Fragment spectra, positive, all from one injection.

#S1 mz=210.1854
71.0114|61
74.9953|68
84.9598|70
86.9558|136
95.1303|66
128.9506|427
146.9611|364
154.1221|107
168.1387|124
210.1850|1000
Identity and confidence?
Ion formula probably C13H24NO+. This scan alone may not settle the call. It comes off at 257 s.

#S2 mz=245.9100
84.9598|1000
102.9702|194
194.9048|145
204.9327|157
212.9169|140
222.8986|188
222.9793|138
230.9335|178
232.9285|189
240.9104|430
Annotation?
Reads as inorganic or metal-containing ion. (p = 0.80). It comes off at 19 s.

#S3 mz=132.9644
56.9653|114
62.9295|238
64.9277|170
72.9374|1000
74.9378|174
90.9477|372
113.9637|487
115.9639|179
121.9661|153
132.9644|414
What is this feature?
Reads as inorganic or metal-containing ion. (p = 0.65). It comes off at 22 s.

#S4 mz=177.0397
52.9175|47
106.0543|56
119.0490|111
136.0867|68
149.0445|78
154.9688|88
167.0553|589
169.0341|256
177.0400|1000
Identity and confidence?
Reads as siloxane background ion. (p = 0.95). It comes off at 176 s.

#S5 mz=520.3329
89.0597|1000 (C4H9O2+ (piece *CCOCCO))
133.0860|569 (C6H13O3+ (piece *CCOCCOCCO))
177.1122|223 (C8H17O4+ (piece *CCOCCOCCOCCO))
246.0349|50
386.9773|47
Annotation?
Likely undecaethylene glycol, OCCOCCOCCOCCOCCOCCOCCOCCOCCOCCOCCO (C22H46O12, [M+NH4]+). (p = 0.89). It comes off at 172 s.
Candidates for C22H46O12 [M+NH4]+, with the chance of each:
  undecaethylene glycol, OCCOCCOCCOCCOCCOCCOCCOCCOCCOCCOCCO 0.89
  not listed 0.11

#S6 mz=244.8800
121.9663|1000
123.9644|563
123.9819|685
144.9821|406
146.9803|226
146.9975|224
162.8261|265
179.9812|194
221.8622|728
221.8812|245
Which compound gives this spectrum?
Reads as inorganic or metal-containing ion. (p = 0.80). It comes off at 25 s.

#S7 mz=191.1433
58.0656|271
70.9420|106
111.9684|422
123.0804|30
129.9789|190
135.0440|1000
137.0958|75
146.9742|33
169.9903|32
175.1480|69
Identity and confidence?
Ion formula probably C13H19O+. This scan alone may not settle the call. Much of the strong signal is not assigned to this ion. It comes off at 287 s.

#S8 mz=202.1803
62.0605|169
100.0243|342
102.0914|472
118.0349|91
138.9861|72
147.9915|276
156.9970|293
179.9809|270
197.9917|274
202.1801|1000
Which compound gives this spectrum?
Tentatively 4-Hydroxy-1-(2-hydroxyethyl)-2,2,6,6-tetramethylpiperidine, CC1(C)CC(O)CC(C)(C)N1CCO or a related isomer (C11H23NO2, [M+H]+). It comes off at 21 s.

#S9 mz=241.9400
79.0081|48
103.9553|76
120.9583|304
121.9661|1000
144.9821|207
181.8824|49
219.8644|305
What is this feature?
Reads as inorganic or metal-containing ion. (p = 0.80). It comes off at 27 s.

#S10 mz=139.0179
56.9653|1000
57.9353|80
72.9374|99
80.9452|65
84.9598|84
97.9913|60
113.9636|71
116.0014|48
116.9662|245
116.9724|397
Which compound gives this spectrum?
Reads as inorganic or metal-containing ion. (p = 0.80). It comes off at 24 s.

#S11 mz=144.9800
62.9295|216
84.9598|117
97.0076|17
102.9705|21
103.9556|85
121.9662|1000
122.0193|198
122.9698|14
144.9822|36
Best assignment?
Reads as inorganic or metal-containing ion. (p = 0.80). It comes off at 50 s.

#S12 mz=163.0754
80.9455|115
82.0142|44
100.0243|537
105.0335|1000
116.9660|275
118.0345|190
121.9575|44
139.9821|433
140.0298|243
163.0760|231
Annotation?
Composition C10H11O2+; not identified further. Much of the strong signal is not assigned to this ion. It comes off at 261 s.

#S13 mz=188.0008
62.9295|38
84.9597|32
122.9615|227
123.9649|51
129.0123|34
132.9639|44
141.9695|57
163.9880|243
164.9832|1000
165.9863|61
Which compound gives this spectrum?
Reads as inorganic or metal-containing ion. (p = 0.80). It comes off at 24 s.

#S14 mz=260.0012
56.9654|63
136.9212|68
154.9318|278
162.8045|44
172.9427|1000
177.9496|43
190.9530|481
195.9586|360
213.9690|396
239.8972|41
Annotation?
Reads as inorganic or metal-containing ion. (p = 0.80). It comes off at 26 s.

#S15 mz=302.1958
62.0606|67 (C2H8NO+)
81.0703|52 (C6H9+)
84.0809|17
102.0913|1000 (C5H12NO+)
103.0953|13
123.1168|259 (C9H15+ (loss of C6H13NO5))
124.1200|12
128.1073|49 (C7H14NO+ (loss of C8H14O4))
274.9048|26
302.1957|517 (C15H28NO5+ precursor)
What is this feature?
[M+H]+ of C15H27NO5; best candidate, uncertain: CC1(C)CC(OC(=O)CCC(=O)O)CC(C)(C)N1CCO. (p = 0.65). It comes off at 41 s.
Candidates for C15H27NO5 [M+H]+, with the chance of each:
  CC1(C)CC(OC(=O)CCC(=O)O)CC(C)(C)N1CCO 0.65
  CC1(C)CC(O)CC(C)(C)N1CCOC(=O)CCC(=O)O 0.05
  CCON1C(C)(C)CC(OC(=O)CCC(=O)O)CC1(C)C 0.04
  CC(O)N1C(C)(C)CC(OC(=O)CCC(=O)O)CC1(C)C 0.03
  not listed 0.23

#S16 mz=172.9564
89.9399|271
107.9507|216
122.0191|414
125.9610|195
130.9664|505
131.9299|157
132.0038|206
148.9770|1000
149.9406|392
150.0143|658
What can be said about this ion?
Reads as inorganic or metal-containing ion. (p = 0.80). It comes off at 293 s.

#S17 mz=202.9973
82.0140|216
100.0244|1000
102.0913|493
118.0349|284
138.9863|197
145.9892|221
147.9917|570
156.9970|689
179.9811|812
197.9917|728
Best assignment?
No confident formula. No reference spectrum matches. It comes off at 21 s.

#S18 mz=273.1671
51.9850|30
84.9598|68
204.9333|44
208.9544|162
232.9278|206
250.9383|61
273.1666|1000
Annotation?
Reads as inorganic or metal-containing ion. (p = 0.80). It comes off at 176 s.

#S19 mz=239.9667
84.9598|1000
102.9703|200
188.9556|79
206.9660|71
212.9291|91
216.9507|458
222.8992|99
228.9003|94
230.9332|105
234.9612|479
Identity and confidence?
Reads as inorganic or metal-containing ion. (p = 0.80). It comes off at 19 s.

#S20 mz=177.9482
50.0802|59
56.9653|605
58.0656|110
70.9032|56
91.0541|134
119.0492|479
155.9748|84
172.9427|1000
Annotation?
No confident formula. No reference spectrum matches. It comes off at 49 s.

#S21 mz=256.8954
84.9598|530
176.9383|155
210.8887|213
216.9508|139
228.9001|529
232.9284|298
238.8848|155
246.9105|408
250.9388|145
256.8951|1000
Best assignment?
Reads as inorganic or metal-containing ion. (p = 0.80). It comes off at 20 s.

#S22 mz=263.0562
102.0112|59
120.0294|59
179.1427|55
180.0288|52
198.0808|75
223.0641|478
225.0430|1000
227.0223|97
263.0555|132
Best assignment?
Reads as siloxane background ion. (p = 0.95). It comes off at 281 s.

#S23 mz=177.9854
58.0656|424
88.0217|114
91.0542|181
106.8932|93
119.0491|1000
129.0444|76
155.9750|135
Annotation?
No confident formula. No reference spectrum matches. It comes off at 197 s.

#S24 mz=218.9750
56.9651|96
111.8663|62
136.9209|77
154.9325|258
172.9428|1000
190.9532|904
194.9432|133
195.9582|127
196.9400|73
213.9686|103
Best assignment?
Reads as inorganic or metal-containing ion. (p = 0.80). It comes off at 54 s.

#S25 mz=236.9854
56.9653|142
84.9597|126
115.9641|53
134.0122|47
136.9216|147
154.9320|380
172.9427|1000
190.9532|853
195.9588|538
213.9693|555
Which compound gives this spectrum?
Reads as inorganic or metal-containing ion. (p = 0.80). It comes off at 23 s.

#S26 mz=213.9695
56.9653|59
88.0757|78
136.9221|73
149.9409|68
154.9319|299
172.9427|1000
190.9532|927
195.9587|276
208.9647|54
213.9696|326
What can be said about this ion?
Reads as inorganic or metal-containing ion. (p = 0.80). It comes off at 58 s.

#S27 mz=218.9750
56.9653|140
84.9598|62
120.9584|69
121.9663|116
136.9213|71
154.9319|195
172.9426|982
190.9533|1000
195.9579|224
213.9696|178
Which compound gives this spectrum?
Reads as inorganic or metal-containing ion. (p = 0.80). It comes off at 22 s.

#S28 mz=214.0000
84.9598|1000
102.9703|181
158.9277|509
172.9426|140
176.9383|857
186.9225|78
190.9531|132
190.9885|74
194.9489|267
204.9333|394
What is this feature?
Reads as inorganic or metal-containing ion. (p = 0.65). It comes off at 19 s.

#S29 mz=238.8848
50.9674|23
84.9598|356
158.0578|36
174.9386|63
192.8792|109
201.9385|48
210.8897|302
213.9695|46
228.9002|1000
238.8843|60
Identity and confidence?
Reads as inorganic or metal-containing ion. (p = 0.80). It comes off at 21 s.

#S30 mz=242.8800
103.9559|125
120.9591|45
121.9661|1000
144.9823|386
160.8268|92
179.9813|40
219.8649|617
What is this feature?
Reads as inorganic or metal-containing ion. (p = 0.80). It comes off at 26 s.

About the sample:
Source given for the study: C57BL/6N
MS platform: Q Exactive
Study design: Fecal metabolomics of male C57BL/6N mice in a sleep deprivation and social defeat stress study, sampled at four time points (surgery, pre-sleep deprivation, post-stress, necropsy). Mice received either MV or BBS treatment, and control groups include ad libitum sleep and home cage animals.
Run details: extract: methanol-water (1:1); material: drinking water; latitude and longitude as deposited: 42.06 N, 87.67 W; method: C18 reverse phase, positive mode, Q Exactive; time: necropsy
Study: ONR Primary - Stool
Repository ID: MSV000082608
